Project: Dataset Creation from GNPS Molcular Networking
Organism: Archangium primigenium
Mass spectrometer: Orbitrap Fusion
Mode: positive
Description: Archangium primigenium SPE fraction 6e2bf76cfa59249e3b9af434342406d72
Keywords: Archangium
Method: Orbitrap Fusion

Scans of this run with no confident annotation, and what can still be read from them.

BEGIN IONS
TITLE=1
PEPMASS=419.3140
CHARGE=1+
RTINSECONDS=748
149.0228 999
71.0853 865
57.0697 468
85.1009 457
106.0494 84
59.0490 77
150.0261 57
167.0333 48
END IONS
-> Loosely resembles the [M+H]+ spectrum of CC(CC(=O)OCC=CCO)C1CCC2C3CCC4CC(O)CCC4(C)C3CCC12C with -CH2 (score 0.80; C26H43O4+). Tentative formulas, best first: C26H43O4+, score 0.65. Assuming C26H43O4+: peaks explained: 167.0333 C8H7O4+, 149.0228 C8H5O3+, 85.1009 C6H13+, 71.0853 C5H11+, 59.0490 C3H7O+, 57.0697 C4H9+.

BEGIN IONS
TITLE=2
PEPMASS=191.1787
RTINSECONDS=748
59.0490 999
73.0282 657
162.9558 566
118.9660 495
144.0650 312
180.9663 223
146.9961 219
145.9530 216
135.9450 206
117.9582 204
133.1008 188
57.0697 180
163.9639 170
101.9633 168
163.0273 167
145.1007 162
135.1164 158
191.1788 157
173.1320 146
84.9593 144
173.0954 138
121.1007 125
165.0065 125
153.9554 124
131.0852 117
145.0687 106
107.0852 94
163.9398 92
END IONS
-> Tentative composition C14H23+. The call may need more than this one scan. Much of the strong signal is not assigned to this ion.

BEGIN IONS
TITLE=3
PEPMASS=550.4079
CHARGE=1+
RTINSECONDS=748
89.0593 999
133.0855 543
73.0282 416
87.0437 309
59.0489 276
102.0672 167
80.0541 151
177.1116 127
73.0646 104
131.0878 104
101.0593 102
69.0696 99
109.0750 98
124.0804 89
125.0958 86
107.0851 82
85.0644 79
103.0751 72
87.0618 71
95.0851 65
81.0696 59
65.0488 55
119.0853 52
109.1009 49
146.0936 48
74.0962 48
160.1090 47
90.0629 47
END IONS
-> Fragments with one fitting formula: 125.0958 C8H13O+, 119.0853 C9H11+, 107.0851 C8H11+, 103.0751 C5H11O2+, 101.0593 C5H9O2+, 95.0851 C7H11+, 89.0593 C4H9O2+, 87.0437 C4H7O2+, 85.0644 C5H9O+, 81.0696 C6H9+, 73.0646 C4H9O+, 73.0282 C3H5O2+, 69.0696 C5H9+, 59.0489 C3H7O+.

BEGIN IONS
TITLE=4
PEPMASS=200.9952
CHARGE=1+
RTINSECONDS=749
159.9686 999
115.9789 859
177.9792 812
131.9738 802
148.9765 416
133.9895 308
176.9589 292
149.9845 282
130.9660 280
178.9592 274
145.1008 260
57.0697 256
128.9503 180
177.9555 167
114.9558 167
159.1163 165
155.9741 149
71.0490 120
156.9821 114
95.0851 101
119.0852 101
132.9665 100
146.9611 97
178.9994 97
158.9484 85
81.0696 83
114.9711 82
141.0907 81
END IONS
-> Reads as inorganic or metal-containing ion. Confidence 0.65.

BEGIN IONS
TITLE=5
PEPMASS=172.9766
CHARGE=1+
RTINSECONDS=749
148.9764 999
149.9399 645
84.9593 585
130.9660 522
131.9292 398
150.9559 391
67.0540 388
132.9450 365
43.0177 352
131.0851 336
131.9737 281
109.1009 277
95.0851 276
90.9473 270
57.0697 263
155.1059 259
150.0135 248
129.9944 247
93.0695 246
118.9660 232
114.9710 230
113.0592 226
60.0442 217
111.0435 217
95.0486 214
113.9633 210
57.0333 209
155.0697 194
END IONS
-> Neutral losses: C2H2O to 130.9660.

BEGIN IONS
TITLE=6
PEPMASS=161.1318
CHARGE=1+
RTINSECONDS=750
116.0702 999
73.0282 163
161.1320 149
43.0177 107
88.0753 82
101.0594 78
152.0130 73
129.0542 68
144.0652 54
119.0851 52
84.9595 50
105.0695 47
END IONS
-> The ion is C12H17+. This ion alone may not settle the call. Much of the strong signal is not assigned to this ion.

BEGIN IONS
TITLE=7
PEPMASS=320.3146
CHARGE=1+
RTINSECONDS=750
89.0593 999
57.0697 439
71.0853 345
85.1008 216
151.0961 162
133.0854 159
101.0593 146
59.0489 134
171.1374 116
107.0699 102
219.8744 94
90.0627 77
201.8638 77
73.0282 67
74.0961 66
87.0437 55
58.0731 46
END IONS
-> Tentative composition C18H42NO3+. Confidence 0.70.
Chance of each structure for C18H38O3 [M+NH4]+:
  2-(2-tetradecoxyethoxy)ethanol, CCCCCCCCCCCCCCOCCOCCO, p=23%
  something else, p=77%
Assigned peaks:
  57.0697 C4H9+
  59.0489 C3H7O+
  71.0853 C5H11+
  73.0282 C3H5O2+
  85.1008 C6H13+
  87.0437 C4H7O2+
  101.0593 C5H9O2+
  107.0699 C4H11O3+
  171.1374 C10H19O2+

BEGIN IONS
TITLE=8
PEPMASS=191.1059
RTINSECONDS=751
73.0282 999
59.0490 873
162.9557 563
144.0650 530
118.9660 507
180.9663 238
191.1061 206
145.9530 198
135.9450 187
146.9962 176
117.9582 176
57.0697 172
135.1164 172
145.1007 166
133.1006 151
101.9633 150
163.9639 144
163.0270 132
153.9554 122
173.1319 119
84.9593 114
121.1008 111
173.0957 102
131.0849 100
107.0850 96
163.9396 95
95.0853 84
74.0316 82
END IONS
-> The ion is C12H15O2+.

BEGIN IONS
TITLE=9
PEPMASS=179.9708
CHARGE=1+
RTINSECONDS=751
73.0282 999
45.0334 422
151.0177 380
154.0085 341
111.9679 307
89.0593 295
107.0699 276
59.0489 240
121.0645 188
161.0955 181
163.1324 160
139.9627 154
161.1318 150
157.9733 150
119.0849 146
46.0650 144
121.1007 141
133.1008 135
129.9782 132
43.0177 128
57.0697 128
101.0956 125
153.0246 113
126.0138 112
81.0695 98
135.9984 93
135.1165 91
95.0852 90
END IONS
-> Fragments with one fitting formula: 43.0177 C2H3O+.

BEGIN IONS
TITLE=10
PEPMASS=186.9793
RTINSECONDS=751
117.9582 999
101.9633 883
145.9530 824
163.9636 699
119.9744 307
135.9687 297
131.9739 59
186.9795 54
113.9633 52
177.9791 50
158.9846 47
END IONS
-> Reads as inorganic or metal-containing ion. Confidence 0.80.

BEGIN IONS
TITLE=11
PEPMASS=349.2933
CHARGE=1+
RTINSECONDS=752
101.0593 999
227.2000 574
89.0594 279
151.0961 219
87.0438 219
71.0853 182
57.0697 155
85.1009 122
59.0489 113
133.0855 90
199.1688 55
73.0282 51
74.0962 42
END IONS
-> Tentatively 2-[2-[2-(2-undecoxyethoxy)ethoxy]ethoxy]ethanol, CCCCCCCCCCCOCCOCCOCCOCCO or a related isomer (C19H40O5, [M+H]+). Likely class: Organooxygen compounds. Confidence 0.51.
Chance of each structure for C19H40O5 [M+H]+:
  2-[2-[2-(2-undecoxyethoxy)ethoxy]ethoxy]ethanol, CCCCCCCCCCCOCCOCCOCCOCCO, p=40%
  2-[2-[2-[2-(3-methyldecoxy)ethoxy]ethoxy]ethoxy]ethanol, CCCCCCCC(C)CCOCCOCCOCCOCCO, p=4%
  2-[2-[2-[2-(2-methyldecoxy)ethoxy]ethoxy]ethoxy]ethanol, CCCCCCCCC(C)COCCOCCOCCOCCO, p=4%
  something else, p=52%
Assigned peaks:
  57.0697 C4H9+
  59.0489 C3H7O+
  71.0853 C5H11+
  73.0282 C3H5O2+
  85.1009 C6H13+
  87.0438 C4H7O2+
  101.0593 C5H9O2+
  151.0961 C6H15O4+

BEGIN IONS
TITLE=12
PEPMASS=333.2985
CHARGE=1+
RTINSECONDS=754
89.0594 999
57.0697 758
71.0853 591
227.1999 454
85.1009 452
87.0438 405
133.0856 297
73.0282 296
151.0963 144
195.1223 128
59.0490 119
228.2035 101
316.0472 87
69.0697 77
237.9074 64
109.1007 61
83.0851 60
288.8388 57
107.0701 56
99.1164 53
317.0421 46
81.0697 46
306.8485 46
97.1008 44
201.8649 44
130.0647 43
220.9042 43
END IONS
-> Tentatively 2-[2-(2-tridecoxyethoxy)ethoxy]ethanol, CCCCCCCCCCCCCOCCOCCOCCO or a related isomer (C19H40O4, [M+H]+). Likely class: Organooxygen compounds. Confidence 0.52.
Chance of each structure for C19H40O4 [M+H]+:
  2-[2-(2-tridecoxyethoxy)ethoxy]ethanol, CCCCCCCCCCCCCOCCOCCOCCO, p=30%
  2-[2-[2-(11-methyldodecoxy)ethoxy]ethoxy]ethanol, CC(C)CCCCCCCCCCOCCOCCOCCO, p=4%
  something else, p=66%
Assigned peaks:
  57.0697 C4H9+
  59.0490 C3H7O+
  69.0697 C5H9+
  71.0853 C5H11+
  73.0282 C3H5O2+
  81.0697 C6H9+
  83.0851 C6H11+
  85.1009 C6H13+
  87.0438 C4H7O2+
  97.1008 C7H13+
  99.1164 C7H15+
  107.0701 C4H11O3+
  109.1007 C8H13+
  151.0963 C6H15O4+

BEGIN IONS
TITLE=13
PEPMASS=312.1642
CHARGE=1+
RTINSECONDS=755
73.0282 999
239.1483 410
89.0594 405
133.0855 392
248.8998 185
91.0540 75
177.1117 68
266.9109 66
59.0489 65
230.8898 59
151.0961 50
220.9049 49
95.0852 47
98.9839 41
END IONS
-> Likely formula C12H22O8 ([M+NH4]+, ion C12H26NO8+). Confidence 0.78.
Chance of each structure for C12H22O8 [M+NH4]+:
  O=COCCOCCOCCOCCOCCOC=O (in silico), p=14%
  O=C(O)CCOCCOCCOCCOCCC(=O)O, p=7%
  something else, p=79%
Assigned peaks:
  59.0489 C3H7O+
  73.0282 C3H5O2+
  89.0594 C4H9O2+
  91.0540 C7H7+
  95.0852 C7H11+
  151.0961 C6H15O4+
  177.1117 C8H17O4+
  239.1483 C10H23O6+ (loss of C2H3NO2)

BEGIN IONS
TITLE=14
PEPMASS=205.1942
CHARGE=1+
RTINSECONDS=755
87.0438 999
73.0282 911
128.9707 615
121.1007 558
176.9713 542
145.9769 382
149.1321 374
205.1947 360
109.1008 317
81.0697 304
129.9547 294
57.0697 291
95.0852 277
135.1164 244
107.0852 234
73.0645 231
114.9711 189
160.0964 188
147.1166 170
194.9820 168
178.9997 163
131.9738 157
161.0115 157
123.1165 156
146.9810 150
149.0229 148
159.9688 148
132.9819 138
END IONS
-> The ion is C15H25+. Much of the strong signal is not assigned to this ion.

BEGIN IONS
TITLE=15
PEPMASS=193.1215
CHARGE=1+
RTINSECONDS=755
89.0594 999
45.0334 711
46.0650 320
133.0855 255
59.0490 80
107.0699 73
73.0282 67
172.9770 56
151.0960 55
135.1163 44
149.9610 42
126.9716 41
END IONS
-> Likely formula C12H16O2 ([M+H]+, ion C12H17O2+). Confidence 0.85.
Assigned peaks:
  45.0334 C2H5O+
  59.0490 C3H7O+
  73.0282 C3H5O2+
  135.1163 C10H15+ (loss of C2H2O2)
